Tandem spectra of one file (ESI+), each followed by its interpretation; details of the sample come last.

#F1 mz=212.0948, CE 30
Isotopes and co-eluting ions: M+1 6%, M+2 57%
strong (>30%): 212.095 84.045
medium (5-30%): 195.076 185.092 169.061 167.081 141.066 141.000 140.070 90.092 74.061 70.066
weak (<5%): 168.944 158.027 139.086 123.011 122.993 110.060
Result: Tentative composition C7H18NO4S+. The call may need more than this one scan. (p = 0.82). Elutes at 316 s.
Structure candidates for C7H17NO4S [M+H]+, most likely first: C[N+](C)(CCO)CCCS(=O)(=O)[O-]: 0.41; other: 0.59
Fragment ions: 70.066 C4H8N+; 74.061 C3H8NO+; 84.045 C4H6NO+; 90.092 C4H12NO+; 110.060 C6H8NO+; 123.011 C3H7O3S+ loss of C4H11NO; 140.070 C7H10NO2+ loss of H8O2S; 212.095 C7H18NO4S+ precursor

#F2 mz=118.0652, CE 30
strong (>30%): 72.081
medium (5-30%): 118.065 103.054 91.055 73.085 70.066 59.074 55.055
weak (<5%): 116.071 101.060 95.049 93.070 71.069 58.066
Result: Tentative composition C8H8N+. The spectrum may be mixed. Elutes at 317 s.

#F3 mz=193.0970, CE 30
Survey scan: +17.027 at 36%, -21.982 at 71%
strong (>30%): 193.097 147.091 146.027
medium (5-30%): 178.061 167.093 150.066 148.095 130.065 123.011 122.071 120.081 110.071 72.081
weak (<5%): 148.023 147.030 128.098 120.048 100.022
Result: Tentative composition C10H13N2O2+. (p = 0.79). Elutes at 318 s.
Fragment ions: 72.081 C4H10N+; 120.081 C8H10N+ loss of C2H3NO2; 130.065 C9H8N+ loss of CH5NO2; 147.091 C9H11N2+ loss of CH2O2; 193.097 C10H13N2O2+ precursor

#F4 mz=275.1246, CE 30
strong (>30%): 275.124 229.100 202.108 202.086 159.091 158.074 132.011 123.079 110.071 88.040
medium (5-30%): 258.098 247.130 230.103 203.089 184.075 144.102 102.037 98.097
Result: Losses from the precursor: NH3 to 258.098, CO to 247.130. Low-mass fragments fit 159.091 C10H11N2+, 110.071 C5H8N3+, 98.097 C6H12N+, 88.040 C3H6NO2+. Often a marker: 159.091 (tryptophan immonium), 110.071 (histidine immonium); isomers are possible. Elutes at 319 s.

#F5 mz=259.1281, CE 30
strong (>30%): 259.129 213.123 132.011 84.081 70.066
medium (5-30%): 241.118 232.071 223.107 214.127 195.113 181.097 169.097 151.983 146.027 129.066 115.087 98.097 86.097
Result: Likely formula C11H18N2O5 ([M+H]+, ion C11H19N2O5+). (p = 0.88). Elutes at 319 s.
Fragment ions: 70.066 C4H8N+; 84.081 C5H10N+; 86.097 C5H12N+; 98.097 C6H12N+; 115.087 C5H11N2O+; 129.066 C5H9N2O2+; 169.097 C8H13N2O2+ loss of C3H6O3; 181.097 C9H13N2O2+ loss of C2H6O3; 195.113 C10H15N2O2+ loss of CH2O2 + H2O; 213.123 C10H17N2O3+ loss of CH2O2; 223.107 C11H15N2O3+ loss of 2 H2O; 241.118 C11H17N2O4+ loss of H2O; 259.129 C11H19N2O5+ precursor

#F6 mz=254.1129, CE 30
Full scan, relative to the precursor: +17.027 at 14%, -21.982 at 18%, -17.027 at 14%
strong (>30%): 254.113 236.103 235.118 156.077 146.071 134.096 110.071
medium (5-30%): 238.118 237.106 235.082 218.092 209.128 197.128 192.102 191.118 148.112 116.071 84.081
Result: Tentative composition C11H16N3O4+. This ion alone may not settle the call. (p = 0.55). Elutes at 320 s.
Fragment ions: 84.081 C5H10N+; 110.071 C5H8N3+; 116.071 C5H10NO2+; 134.096 C9H12N+; 146.071 C8H8N3+; 148.112 C10H14N+; 156.077 C6H10N3O2+ loss of C5H6O2; 218.092 C11H12N3O2+ loss of 2 H2O; 236.103 C11H14N3O3+ loss of H2O; 254.113 C11H16N3O4+ precursor

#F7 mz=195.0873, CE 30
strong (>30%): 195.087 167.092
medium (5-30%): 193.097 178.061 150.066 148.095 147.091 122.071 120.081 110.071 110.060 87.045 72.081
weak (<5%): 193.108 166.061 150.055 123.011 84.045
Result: Tentative composition C8H11N4O2+. The call may need more than this one scan. (p = 0.84). Elutes at 321 s.
Structure candidates for C8H10N4O2 [M+H]+, most likely first: Cyclo(-Gly-His), O=C1CNC(=O)C(Cc2cnc[nH]2)N1: 0.32; other: 0.68
Fragment ions: 84.045 C4H6NO+; 87.045 C4H7O2+; 110.060 C6H8NO+ loss of C2H3N3O; 110.071 C5H8N3+ loss of C3H3NO2; 122.071 C6H8N3+ loss of C2H3NO2; 150.066 C7H8N3O+ loss of CH3NO; 166.061 C7H8N3O2+ loss of CH3N; 167.092 C7H11N4O+ loss of CO; 178.061 C8H8N3O2+ loss of NH3; 195.087 C8H11N4O2+ precursor

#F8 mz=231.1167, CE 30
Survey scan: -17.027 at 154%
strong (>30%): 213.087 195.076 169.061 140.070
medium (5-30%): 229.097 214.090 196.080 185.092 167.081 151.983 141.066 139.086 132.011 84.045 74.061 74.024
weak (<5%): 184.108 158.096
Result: Tentative composition C9H16N3O4+. What was isolated is the M+1 isotope of that ion. (p = 0.84). Elutes at 321 s.

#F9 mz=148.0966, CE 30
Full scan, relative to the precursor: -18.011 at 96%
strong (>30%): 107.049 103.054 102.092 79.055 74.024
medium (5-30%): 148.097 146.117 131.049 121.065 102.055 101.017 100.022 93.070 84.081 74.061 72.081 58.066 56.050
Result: The ion is C6H14NO3+. Some main peaks are unassigned, so the spectrum may be mixed. Elutes at 321 s.

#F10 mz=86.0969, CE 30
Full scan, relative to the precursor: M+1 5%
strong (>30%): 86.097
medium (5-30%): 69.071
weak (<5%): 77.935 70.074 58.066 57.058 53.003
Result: Losses from the precursor: NH3 to 69.071. Low-mass fragments fit 69.071 C5H9+. Elutes at 322 s.

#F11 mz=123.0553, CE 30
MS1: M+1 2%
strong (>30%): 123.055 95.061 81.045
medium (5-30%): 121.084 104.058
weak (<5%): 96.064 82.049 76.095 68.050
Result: Likely formula C6H6N2O ([M+H]+, ion C6H7N2O+). (p = 0.87). Elutes at 323 s.
Structure candidates, most likely first: 2-Acetylpyrazine, CC(=O)c1cnccn1 as [M+H]+: 0.30; imidazole propionate, O=C(O)CCc1c[nH]cn1 as [M+H-H2O]+: 0.07; other: 0.63
Fragment ions: 81.045 C4H5N2+ loss of C2H2O; 95.061 C5H7N2+ loss of CO; 123.055 C6H7N2O+ precursor

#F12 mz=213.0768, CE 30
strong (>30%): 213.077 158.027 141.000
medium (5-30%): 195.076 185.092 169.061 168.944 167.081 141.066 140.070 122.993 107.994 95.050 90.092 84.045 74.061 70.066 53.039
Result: Low-mass fragments fit 95.050 C6H7O+, 84.045 C4H6NO+, 74.061 C3H8NO+, 70.066 C4H8N+. Often a marker: 84.045 (glutamate or glutamine fragment), 70.066 (proline immonium); isomers are possible. The spectrum may be mixed. Elutes at 323 s.

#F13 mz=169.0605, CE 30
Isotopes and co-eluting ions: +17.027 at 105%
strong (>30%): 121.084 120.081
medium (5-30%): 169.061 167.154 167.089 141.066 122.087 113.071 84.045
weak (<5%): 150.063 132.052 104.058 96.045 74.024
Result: The ion is C7H9N2O3+. This ion alone may not settle the call. Some main peaks are unassigned, so the spectrum may be mixed. Elutes at 324 s.

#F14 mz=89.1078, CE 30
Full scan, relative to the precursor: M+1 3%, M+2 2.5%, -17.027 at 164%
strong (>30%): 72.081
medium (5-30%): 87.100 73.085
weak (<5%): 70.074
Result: Likely formula C4H12N2 ([M+H]+, ion C4H13N2+). Likely class: Organonitrogen compounds. (p = 0.80). Elutes at 324 s.
Structure candidates for C4H12N2 [M+H]+, most likely first: Putrescine, NCCCCN: 0.11; 1,1-Dimethylethylenediamine, CN(C)CCN: 0.05; N-Ethylethylenediamine, CCNCCN: 0.03; other: 0.81
Fragment ions: 72.081 C4H10N+ loss of NH3

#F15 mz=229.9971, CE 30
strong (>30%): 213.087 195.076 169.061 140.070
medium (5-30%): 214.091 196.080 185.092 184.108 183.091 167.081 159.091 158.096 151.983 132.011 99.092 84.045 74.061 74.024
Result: Low-mass fragments fit 74.061 C3H8NO+, 74.024 C2H4NO2+. The spectrum may be mixed. Elutes at 325 s.

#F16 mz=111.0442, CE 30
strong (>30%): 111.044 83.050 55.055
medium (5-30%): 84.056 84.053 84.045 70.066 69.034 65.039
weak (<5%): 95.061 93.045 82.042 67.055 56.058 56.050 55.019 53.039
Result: Tentative composition C6H7O2+. The call may need more than this one scan. (p = 0.69). Elutes at 326 s.
Structure candidates for C6H6O2 [M+H]+, most likely first: 2-Furanacetaldehyde, O=CCc1ccco1: 0.25; Hydroquinone, Oc1ccc(O)cc1: 0.03; Resorcinol, Oc1cccc(O)c1: 0.03; other: 0.69
Fragment ions: 55.019 C3H3O+ loss of C3H4O; 55.055 C4H7+ loss of C2O2; 65.039 C5H5+ loss of CH2O2; 69.034 C4H5O+ loss of C2H2O; 83.050 C5H7O+ loss of CO; 111.044 C6H7O2+ precursor

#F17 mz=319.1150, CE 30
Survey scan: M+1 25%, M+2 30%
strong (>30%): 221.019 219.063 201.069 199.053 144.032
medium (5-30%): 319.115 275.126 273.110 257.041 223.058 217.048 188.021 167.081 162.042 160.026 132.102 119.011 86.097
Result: Losses from the precursor: CO2 to 275.126, CH2O2 to 273.110. Low-mass fragments fit 132.102 C6H14NO2+, 86.097 C5H12N+. Often a marker: 86.097 (leucine or isoleucine immonium); isomers are possible. Elutes at 326 s.

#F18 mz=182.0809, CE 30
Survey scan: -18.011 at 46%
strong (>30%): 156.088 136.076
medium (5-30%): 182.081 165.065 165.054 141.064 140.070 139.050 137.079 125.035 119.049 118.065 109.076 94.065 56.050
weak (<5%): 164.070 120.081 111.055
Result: Likely formula C9H11NO3 ([M+H]+, ion C9H12NO3+). (p = 0.78). Elutes at 327 s.
Structure candidates for C9H11NO3 [M+H]+, most likely first: o-Tyrosine, NC(Cc1ccccc1O)C(=O)O: 0.29; 3-Hydroxyphenylalanine, NC(Cc1cccc(O)c1)C(=O)O: 0.08; Tyrosine, NC(Cc1ccc(O)cc1)C(=O)O: 0.03; other: 0.60
Fragment ions: 56.050 C3H6N+; 94.065 C6H8N+ loss of C3H4O3; 118.065 C8H8N+ loss of CH2O2 + H2O; 119.049 C8H7O+ loss of CH5NO2; 136.076 C8H10NO+ loss of CH2O2; 140.070 C7H10NO2+ loss of C2H2O; 165.054 C9H9O3+ loss of NH3; 182.081 C9H12NO3+ precursor

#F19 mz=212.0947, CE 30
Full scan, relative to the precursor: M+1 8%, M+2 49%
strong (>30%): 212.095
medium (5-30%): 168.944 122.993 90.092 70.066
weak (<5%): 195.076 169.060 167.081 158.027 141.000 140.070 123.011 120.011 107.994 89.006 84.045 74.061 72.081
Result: Tentative composition C7H18NO4S+. The call may need more than this one scan. Elutes at 327 s.

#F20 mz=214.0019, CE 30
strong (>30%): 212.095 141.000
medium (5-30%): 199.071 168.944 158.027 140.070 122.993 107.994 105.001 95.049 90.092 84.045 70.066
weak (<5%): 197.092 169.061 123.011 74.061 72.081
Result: Likely formula C5H11NO2S3 ([M+H]+, ion C5H12NO2S3+). The spectrum may be mixed. Elutes at 328 s.

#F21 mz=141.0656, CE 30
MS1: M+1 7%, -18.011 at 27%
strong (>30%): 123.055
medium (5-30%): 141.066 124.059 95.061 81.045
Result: [M+H]+ of C6H8N2O2; best candidate, uncertain: imidazole propionate, O=C(O)CCc1c[nH]cn1. Likely class: Azoles. (p = 0.53). Elutes at 328 s.
Structure candidates for C6H8N2O2 [M+H]+, most likely first: imidazole propionate, O=C(O)CCc1c[nH]cn1: 0.53; 2-(1,2-dihydropyrazin-2-yl)acetic acid, O=C(O)CC1C=NC=CN1: 0.05; other: 0.42
Fragment ions: 81.045 C4H5N2+ loss of C2H4O2; 95.061 C5H7N2+ loss of CH2O2; 123.055 C6H7N2O+ loss of H2O; 141.066 C6H9N2O2+ precursor

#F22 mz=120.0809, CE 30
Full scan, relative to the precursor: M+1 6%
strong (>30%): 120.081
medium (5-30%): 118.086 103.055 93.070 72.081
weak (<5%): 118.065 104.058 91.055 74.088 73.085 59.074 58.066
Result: The ion is C8H10N+. Elutes at 328 s.

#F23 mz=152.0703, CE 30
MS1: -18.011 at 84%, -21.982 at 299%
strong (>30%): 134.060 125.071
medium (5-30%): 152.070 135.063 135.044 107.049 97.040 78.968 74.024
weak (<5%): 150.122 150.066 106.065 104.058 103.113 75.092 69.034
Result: Likely formula C8H9NO2 ([M+H]+, ion C8H10NO2+). (p = 0.87). Elutes at 329 s.
Structure candidates for C8H9NO2 [M+H]+, most likely first: N-Methylanthranilic Acid, CNc1ccccc1C(=O)O: 0.17; other: 0.83
Fragment ions: 74.024 C2H4NO2+ loss of C6H6; 107.049 C7H7O+ loss of CH3NO; 134.060 C8H8NO+ loss of H2O; 135.044 C8H7O2+ loss of NH3; 152.070 C8H10NO2+ precursor

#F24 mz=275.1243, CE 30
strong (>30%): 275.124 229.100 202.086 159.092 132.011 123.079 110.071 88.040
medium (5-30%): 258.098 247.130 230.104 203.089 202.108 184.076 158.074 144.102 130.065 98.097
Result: Low-mass fragments fit 144.102 C7H14NO2+, 110.071 C5H8N3+, 98.097 C6H12N+, 88.040 C3H6NO2+. Often a marker: 110.071 (histidine immonium); isomers are possible. The spectrum may be mixed. Elutes at 330 s.

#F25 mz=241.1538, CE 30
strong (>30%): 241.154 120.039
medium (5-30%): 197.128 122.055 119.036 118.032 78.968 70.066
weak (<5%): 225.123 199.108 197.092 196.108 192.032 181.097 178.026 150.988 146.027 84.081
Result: Low-mass fragments fit 84.081 C5H10N+, 70.066 C4H8N+. Elutes at 330 s.

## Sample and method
Source: Mus musculus gut microbiota
Acquired on: Thermo Q Exactive Orbitrap
Sample metadata: method: HILIC positive mode; dose: 4 g/L; time: 24 h; material: culture medium of fecal microbiota; treatment: 13C-cellulose; matrix: Media
Title: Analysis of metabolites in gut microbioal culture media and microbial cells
